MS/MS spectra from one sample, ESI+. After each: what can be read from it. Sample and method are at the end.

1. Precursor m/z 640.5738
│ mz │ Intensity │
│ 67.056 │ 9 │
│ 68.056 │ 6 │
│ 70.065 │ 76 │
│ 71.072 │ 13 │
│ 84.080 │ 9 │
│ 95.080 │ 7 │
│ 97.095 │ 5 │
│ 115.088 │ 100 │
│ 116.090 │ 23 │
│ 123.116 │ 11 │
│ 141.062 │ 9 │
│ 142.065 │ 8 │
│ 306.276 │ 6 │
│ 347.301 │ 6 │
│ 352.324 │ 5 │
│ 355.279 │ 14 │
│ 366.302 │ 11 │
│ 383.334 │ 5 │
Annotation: Small ions: 115.088 C5H11N2O+, 70.065 C4H8N+, 67.056 C5H7+. RT = 32.1 min

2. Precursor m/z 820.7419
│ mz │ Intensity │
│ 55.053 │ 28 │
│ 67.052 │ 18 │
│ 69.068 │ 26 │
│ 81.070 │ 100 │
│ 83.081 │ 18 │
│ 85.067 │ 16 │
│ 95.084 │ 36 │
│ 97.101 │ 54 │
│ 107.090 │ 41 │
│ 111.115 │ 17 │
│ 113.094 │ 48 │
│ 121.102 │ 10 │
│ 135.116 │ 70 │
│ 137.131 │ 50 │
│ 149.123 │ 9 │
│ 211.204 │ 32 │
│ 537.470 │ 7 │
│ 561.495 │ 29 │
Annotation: Fragments: 135.116 C10H15+, 81.070 C6H9+. Ion formula probably C51H98NO6+. RT = 32.2 min

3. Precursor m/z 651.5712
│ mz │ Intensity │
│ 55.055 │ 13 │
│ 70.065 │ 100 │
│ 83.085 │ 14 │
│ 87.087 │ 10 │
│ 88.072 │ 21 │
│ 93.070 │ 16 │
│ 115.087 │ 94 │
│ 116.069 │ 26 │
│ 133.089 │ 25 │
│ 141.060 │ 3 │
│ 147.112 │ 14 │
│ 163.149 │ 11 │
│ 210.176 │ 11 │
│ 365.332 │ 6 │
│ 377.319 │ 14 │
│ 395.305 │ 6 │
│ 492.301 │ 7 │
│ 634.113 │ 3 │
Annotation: Small ions: 115.087 C5H11N2O+, 83.085 C6H11+, 70.065 C4H8N+. RT = 32.2 min

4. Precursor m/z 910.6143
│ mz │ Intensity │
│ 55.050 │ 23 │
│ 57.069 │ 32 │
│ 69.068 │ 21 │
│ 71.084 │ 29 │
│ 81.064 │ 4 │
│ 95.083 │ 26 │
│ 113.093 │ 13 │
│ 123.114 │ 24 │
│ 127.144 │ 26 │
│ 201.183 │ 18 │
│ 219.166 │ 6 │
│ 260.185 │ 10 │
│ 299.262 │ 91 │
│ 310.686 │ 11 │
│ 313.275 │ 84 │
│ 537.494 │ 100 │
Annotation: Small ions: 71.084 C5H11+, 57.069 C4H9+. RT = 32.2 min

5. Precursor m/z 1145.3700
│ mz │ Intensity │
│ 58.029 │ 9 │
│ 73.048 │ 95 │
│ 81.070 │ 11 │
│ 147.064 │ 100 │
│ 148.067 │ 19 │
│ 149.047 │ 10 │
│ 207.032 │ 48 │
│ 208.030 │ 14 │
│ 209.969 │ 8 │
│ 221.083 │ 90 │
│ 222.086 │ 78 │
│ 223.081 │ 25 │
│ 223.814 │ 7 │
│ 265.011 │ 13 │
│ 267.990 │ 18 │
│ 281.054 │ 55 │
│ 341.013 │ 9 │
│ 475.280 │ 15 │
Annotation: Likely siloxane background ion. RT = 32.3 min

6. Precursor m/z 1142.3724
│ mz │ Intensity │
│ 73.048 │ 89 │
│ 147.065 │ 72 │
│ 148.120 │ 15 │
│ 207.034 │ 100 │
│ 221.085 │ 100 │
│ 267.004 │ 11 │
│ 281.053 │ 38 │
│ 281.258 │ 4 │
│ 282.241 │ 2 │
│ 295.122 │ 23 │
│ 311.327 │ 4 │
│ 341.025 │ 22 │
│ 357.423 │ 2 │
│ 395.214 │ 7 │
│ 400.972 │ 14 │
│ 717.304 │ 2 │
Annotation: Likely siloxane background ion. RT = 32.3 min

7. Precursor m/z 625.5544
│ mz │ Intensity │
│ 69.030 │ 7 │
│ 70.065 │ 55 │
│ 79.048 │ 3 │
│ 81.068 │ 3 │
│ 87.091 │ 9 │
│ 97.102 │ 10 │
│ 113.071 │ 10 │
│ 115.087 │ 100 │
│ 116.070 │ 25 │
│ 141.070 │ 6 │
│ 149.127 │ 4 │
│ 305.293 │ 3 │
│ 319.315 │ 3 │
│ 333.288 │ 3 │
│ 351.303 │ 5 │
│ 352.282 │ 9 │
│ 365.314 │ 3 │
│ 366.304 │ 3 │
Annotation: Fragments: 115.087 C5H11N2O+, 70.065 C4H8N+. Likely formula C37H72N2O5 ([M+H]+, ion C37H73N2O5+). Likely class: Carboxylic acids and derivatives. RT = 32.3 min.
Possible structures for C37H72N2O5 [M+H]+ (probability): CCCCCCCCCCCCCCCC(=O)OC(CCCCCCCCCCCCC)CC(=O)NC(CCCN)C(=O)O, p=20%; CCCCCCCCCCCCCCCC(=O)OC(CCCCCCCC)CCCCCCC(=O)NC(CCCN)C(=O)O, p=5%; none of these, p=75%

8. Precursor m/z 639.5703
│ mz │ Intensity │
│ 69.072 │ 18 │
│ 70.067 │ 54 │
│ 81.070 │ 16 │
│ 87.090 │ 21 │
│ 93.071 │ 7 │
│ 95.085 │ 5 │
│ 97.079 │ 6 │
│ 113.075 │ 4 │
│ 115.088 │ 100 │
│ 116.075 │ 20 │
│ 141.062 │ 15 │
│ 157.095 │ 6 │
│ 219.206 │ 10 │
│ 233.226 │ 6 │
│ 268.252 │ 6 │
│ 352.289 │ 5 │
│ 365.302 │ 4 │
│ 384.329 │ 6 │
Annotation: Fragments: 115.088 C5H11N2O+, 70.067 C4H8N+. Ion formula probably C38H75N2O5+. Likely class: Carboxylic acids and derivatives. RT = 32.3 min.
Possible structures for C38H74N2O5 [M+H]+ (probability): 5-amino-2-(9-decanoyloxytricosanoylamino)pentanoic acid, CCCCCCCCCCCCCCC(CCCCCCCC(=O)NC(CCCN)C(=O)O)OC(=O)CCCCCCCCC, p=13%; 5-amino-2-(9-undecanoyloxydocosanoylamino)pentanoic acid, CCCCCCCCCCCCCC(CCCCCCCC(=O)NC(CCCN)C(=O)O)OC(=O)CCCCCCCCCC, p=9%; 5-amino-2-(9-dodecanoyloxyhenicosanoylamino)pentanoic acid, CCCCCCCCCCCCC(CCCCCCCC(=O)NC(CCCN)C(=O)O)OC(=O)CCCCCCCCCCC, p=9%; 5-amino-2-(9-tridecanoyloxyicosanoylamino)pentanoic acid, CCCCCCCCCCCCC(=O)OC(CCCCCCCCCCC)CCCCCCCC(=O)NC(CCCN)C(=O)O, p=5%; CCCCCCCCCCCCCC(=O)OC(CCCCCCCCCC)CCCCCCCC(=O)NC(CCCN)C(=O)O, p=5%; none of these, p=59%

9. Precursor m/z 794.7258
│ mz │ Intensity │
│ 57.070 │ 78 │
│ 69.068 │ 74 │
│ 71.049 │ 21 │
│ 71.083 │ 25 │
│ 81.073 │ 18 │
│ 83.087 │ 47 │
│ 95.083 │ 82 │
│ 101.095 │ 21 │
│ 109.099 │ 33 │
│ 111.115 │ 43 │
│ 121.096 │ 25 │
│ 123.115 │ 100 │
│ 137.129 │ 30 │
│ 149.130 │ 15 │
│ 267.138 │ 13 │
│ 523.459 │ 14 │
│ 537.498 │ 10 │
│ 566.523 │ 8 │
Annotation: Fragments: 123.115 C9H15+, 111.115 C8H15+, 83.087 C6H11+, 71.049 C4H7O+, 69.068 C5H9+, 57.070 C4H9+. Ion formula probably C49H96NO6+. RT = 32.4 min

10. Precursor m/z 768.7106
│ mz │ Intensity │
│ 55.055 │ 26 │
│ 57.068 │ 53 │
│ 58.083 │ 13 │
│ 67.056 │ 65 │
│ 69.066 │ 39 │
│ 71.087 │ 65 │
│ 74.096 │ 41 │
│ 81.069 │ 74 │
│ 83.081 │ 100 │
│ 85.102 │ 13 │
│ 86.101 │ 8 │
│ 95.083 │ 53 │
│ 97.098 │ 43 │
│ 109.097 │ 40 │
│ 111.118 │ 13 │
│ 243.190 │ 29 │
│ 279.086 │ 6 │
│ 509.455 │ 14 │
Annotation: Fragment formulas: 81.069 C6H9+, 71.087 C5H11+, 67.056 C5H7+, 55.055 C4H7+. Ion formula probably C47H94NO6+. Some main peaks are unassigned, so the spectrum may be mixed. RT = 32.4 min

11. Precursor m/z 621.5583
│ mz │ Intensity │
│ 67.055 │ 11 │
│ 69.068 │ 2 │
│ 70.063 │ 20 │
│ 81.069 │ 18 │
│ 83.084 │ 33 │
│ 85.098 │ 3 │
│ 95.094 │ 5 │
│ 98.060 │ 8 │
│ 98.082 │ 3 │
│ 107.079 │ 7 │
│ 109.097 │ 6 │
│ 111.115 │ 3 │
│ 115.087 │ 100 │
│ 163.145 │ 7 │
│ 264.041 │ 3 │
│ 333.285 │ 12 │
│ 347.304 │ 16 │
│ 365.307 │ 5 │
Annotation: Ion formula probably C38H73N2O4+. Another ion of the same compound would help confirm this. RT = 32.4 min

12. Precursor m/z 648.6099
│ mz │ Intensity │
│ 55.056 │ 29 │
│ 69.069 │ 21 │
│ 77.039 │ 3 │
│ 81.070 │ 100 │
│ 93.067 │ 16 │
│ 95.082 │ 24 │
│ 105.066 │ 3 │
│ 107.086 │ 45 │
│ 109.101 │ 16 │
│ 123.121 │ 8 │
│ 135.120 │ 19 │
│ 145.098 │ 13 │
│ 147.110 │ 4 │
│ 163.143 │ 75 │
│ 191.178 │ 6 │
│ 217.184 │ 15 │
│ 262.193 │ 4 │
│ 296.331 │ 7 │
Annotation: Small ions: 163.143 C7H19N2O2+, 69.069 C5H9+, 55.056 C4H7+. RT = 32.4 min

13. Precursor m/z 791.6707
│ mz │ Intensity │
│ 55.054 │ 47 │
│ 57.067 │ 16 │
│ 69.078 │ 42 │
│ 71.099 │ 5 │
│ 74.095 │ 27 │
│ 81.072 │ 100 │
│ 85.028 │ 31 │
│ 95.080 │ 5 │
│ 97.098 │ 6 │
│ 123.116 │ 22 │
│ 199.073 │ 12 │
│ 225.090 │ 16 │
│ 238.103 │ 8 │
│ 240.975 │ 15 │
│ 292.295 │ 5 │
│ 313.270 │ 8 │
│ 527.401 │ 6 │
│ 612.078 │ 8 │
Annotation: Small ions: 74.095 C4H12N+, 55.054 C4H7+. RT = 32.5 min

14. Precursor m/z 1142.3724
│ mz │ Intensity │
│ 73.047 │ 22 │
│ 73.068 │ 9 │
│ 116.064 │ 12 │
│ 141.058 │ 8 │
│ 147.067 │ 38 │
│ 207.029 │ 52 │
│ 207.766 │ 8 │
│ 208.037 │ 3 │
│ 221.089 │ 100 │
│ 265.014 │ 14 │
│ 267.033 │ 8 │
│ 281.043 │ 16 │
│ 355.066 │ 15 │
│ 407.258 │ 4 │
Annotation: Likely siloxane background ion. RT = 32.5 min

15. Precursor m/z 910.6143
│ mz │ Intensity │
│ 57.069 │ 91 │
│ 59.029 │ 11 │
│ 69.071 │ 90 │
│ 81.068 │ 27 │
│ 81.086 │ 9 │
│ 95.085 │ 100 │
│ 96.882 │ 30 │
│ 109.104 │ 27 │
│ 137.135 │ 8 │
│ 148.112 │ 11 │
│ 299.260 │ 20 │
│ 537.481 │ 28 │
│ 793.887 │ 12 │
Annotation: Small ions: 69.071 C5H9+, 57.069 C4H9+. RT = 32.5 min

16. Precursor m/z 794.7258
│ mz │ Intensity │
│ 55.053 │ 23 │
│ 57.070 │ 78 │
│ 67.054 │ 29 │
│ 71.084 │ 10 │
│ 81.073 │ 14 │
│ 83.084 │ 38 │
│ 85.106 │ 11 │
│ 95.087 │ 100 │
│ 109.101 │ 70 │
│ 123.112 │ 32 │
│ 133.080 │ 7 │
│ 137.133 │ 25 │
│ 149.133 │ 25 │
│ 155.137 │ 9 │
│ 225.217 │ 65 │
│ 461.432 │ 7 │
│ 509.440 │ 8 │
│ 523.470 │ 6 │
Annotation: Fragment formulas: 149.133 C11H17+, 109.101 C8H13+, 95.087 C7H11+, 83.084 C6H11+, 67.054 C5H7+, 57.070 C4H9+. Ion formula probably C49H96NO6+. RT = 32.6 min

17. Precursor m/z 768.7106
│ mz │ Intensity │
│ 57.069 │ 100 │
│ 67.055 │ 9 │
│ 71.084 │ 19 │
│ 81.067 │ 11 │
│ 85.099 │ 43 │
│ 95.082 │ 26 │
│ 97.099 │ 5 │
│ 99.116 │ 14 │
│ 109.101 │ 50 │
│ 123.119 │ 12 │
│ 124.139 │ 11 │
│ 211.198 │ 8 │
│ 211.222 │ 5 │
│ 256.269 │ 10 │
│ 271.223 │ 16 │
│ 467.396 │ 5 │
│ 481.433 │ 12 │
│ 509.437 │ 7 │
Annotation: Assigned ions: 123.119 C9H15+, 109.101 C8H13+, 99.116 C7H15+, 71.084 C5H11+, 67.055 C5H7+, 57.069 C4H9+. Ion formula probably C47H94NO6+. RT = 32.6 min

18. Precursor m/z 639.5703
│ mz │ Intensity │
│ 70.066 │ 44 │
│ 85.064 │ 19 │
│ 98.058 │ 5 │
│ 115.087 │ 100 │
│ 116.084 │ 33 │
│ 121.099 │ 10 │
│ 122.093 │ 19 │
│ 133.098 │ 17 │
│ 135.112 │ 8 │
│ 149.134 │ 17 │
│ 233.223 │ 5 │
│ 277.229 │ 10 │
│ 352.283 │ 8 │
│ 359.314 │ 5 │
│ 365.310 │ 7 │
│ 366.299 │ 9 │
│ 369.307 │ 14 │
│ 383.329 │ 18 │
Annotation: Fragment formulas: 383.329 C22H43N2O3+, 149.134 C11H17+, 133.098 C5H13N2O2+, 115.087 C5H11N2O+, 85.064 C5H9O+, 70.066 C4H8N+. Ion formula probably C38H75N2O5+. Likely class: Carboxylic acids and derivatives. RT = 32.6 min.
Possible structures for C38H74N2O5 [M+H]+ (probability): CCCCCCCCCCCCCCCC(=O)OC(CCCCCCCCCCCCCC)CC(=O)NC(CCCN)C(=O)O, p=14%; 5-amino-2-(9-decanoyloxytricosanoylamino)pentanoic acid, CCCCCCCCCCCCCCC(CCCCCCCC(=O)NC(CCCN)C(=O)O)OC(=O)CCCCCCCCC, p=7%; 5-amino-2-(9-undecanoyloxydocosanoylamino)pentanoic acid, CCCCCCCCCCCCCC(CCCCCCCC(=O)NC(CCCN)C(=O)O)OC(=O)CCCCCCCCCC, p=5%; 5-amino-2-(9-tridecanoyloxyicosanoylamino)pentanoic acid, CCCCCCCCCCCCC(=O)OC(CCCCCCCCCCC)CCCCCCCC(=O)NC(CCCN)C(=O)O, p=4%; 5-amino-2-(9-dodecanoyloxyhenicosanoylamino)pentanoic acid, CCCCCCCCCCCCC(CCCCCCCC(=O)NC(CCCN)C(=O)O)OC(=O)CCCCCCCCCCC, p=4%; none of these, p=66%

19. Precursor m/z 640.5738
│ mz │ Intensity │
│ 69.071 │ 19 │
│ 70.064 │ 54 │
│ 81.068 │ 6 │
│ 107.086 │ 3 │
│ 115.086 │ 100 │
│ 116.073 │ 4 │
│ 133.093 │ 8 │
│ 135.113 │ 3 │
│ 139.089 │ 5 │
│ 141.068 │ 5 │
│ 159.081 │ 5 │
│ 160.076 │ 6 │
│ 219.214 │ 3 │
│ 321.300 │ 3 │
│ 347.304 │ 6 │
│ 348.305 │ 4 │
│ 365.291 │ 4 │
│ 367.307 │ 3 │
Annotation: Likely NAOrn 16:0/17:0, CCCCCCCCCCCCCCCC(=O)OC(CCCCCCCC)CCCCCCCC(=O)NC(CCCN)C(=O)O or a close isomer (C38H74N2O5, [M+H]+). Likely class: Carboxylic acids and derivatives. The selected precursor is its M+1 isotope peak. RT = 32.6 min

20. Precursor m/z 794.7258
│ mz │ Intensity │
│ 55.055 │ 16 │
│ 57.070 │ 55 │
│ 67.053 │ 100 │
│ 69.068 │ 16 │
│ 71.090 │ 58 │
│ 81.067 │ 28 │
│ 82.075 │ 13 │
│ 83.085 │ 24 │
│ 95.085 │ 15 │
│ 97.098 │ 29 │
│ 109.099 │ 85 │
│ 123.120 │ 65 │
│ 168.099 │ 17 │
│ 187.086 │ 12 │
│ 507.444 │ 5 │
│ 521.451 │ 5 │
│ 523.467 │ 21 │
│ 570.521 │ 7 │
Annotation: Fragments: 83.085 C6H11+, 67.053 C5H7+, 57.070 C4H9+. Ion formula probably C49H96NO6+. RT = 32.6 min

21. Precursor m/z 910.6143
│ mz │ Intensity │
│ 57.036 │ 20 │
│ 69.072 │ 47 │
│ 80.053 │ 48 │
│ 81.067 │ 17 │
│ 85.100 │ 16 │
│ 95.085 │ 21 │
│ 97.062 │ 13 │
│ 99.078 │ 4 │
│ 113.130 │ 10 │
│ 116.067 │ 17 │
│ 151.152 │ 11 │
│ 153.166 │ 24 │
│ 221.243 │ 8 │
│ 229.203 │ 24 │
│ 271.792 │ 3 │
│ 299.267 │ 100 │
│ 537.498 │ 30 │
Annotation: Small ions: 153.166 C11H21+, 85.100 C6H13+. RT = 32.6 min

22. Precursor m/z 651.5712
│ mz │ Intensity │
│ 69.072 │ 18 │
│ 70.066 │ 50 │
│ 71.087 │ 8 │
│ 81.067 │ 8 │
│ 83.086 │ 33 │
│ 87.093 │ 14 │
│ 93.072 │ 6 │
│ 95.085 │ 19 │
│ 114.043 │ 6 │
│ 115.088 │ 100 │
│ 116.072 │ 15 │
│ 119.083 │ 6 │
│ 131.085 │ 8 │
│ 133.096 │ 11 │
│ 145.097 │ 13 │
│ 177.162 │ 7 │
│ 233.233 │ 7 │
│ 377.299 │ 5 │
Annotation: Peaks explained: 115.088 C5H11N2O+, 95.085 C7H11+, 83.086 C6H11+, 70.066 C4H8N+. Ion formula probably C39H75N2O5+. RT = 32.7 min.
Possible structures for C39H74N2O5 [M+H]+ (probability): CCCCCCCCC=CCCCC(CCCCCCCC(=O)NC(CCCN)C(=O)O)OC(=O)CCCCCCCCCCC, p=14%; CCCCCCCCCCC=CCCCCCCCCCCCC(=O)OC(CCC)CCCCCC(=O)NC(CCCN)C(=O)O, p=11%; CCCCCCCCCC=CCCCCCCCCCC(=O)OC(CCCCCC)CCCCCC(=O)NC(CCCN)C(=O)O, p=6%; CCCCCCCCCCC=CCCCC(CCCCCCCC(=O)NC(CCCN)C(=O)O)OC(=O)CCCCCCCCC, p=5%; CCCCCCCCC=CCCCCCCCCCC(=O)OC(CCCCCC)CCCCCCC(=O)NC(CCCN)C(=O)O, p=5%; none of these, p=59%

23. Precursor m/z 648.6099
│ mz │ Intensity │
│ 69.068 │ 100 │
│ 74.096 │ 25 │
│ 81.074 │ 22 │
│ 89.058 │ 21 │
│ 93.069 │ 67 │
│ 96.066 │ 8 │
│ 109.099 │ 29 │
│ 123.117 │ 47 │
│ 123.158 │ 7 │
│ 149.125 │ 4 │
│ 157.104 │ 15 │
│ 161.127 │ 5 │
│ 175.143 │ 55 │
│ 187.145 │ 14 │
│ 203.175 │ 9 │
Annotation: Small ions: 74.096 C4H12N+, 69.068 C5H9+. RT = 32.7 min

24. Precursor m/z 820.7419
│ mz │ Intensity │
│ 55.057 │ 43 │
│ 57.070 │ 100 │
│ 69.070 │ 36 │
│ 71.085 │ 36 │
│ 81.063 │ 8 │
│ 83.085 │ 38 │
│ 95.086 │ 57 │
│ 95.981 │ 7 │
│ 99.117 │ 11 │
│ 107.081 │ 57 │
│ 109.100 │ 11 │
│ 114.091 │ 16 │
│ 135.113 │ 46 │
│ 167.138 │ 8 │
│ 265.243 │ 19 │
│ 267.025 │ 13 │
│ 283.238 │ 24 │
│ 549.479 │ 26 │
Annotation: Main product ions: 109.100 C8H13+, 95.086 C7H11+, 83.085 C6H11+, 71.085 C5H11+, 69.070 C5H9+, 57.070 C4H9+. Ion formula probably C51H98NO6+. Likely class: Glycerolipids. RT = 32.7 min

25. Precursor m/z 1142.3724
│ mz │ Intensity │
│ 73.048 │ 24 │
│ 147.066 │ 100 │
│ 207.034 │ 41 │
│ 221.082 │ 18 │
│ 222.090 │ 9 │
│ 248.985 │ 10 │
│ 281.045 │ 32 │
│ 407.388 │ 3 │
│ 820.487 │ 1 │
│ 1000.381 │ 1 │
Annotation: Likely siloxane background ion. RT = 32.8 min

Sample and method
Source: Streptomyces sp.
MS platform: 6530A Q-TOF LC/MS
Study design: Extracts of environmental Streptomyces and Nocardia actinobacterial isolates from Mexico were profiled by LC-MS/MS for natural products discovery. The design is a survey of isolates without treatment groups.
Sample metadata: strain: CC228A; latitude and longitude as deposited: 26.59 N, 102.03 W
Title: Mexican Actinobacterial Isolates
